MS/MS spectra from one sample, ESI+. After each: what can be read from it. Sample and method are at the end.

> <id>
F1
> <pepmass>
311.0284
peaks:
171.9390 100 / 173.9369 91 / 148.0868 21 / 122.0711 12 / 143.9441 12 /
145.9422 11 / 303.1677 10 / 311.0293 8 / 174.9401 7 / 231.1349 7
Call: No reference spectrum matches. Formula: undetermined. Observed at 7.1 min.

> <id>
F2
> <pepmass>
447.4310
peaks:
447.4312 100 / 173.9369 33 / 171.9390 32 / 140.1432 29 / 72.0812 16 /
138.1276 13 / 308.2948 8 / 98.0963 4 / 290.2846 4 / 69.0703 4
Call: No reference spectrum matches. Formula: undetermined. Small ions: 140.1432 C9H18N+, 138.1276 C9H16N+, 98.0963 C6H12N+, 72.0812 C4H10N+, 69.0703 C5H9+. Observed at 7.1 min.

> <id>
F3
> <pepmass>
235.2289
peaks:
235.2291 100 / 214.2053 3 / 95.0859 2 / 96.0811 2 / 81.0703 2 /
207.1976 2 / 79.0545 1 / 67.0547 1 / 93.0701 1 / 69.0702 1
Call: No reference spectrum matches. Formula: undetermined. Losses from the precursor: C2H4 to 207.1976. Observed at 7.2 min.

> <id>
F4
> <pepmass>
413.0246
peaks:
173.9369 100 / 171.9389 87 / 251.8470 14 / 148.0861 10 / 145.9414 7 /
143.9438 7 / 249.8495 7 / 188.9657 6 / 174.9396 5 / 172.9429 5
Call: Reads as inorganic or metal-containing ion. Observed at 7.3 min.

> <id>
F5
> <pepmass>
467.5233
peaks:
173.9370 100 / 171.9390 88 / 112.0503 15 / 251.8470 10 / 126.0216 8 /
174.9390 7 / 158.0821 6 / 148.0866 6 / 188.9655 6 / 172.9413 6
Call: Reads as inorganic or metal-containing ion. Observed at 7.4 min.

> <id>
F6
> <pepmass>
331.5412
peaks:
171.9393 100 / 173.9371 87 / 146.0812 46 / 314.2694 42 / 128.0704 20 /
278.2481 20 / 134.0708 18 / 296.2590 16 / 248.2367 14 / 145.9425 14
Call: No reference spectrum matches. Formula: undetermined. Small ions: 128.0704 C6H10NO2+. Observed at 7.4 min.

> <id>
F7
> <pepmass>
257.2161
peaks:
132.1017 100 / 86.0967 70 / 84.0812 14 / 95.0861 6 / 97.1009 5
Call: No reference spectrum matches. Formula: undetermined. Observed at 7.5 min.

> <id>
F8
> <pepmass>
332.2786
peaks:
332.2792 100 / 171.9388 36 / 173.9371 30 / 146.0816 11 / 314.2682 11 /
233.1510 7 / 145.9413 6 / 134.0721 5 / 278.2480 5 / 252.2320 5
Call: Ion formula C18H38NO4+; adduct and structure open. This scan alone may not settle the call. Observed at 7.5 min.

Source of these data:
Sample origin: Agelas (sponge)
Study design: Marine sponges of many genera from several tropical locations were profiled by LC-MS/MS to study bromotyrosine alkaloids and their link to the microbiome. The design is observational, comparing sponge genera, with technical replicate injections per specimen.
Setting: Solomon Islands
Method: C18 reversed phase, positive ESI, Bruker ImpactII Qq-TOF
Material: frozen sponge tissue
Extract: dichloromethane-methanol (1:1)
Dataset: Mass spec data for marine sponges of disparate phylogeny
Repository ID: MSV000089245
